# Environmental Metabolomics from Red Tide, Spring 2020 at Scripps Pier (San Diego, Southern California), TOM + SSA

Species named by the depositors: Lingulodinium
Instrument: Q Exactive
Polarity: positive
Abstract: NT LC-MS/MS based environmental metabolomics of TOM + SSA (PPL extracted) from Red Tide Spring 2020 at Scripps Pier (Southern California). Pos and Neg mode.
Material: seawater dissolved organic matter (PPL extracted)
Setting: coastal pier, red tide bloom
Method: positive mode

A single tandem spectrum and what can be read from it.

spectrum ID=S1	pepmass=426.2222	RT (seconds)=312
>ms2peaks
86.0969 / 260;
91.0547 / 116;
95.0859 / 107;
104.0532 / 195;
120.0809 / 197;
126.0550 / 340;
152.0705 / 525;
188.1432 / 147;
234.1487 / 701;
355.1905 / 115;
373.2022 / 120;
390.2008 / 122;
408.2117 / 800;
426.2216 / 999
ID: Ion formula probably C23H35ClNO4+. The selected precursor is its M+2 isotope peak.
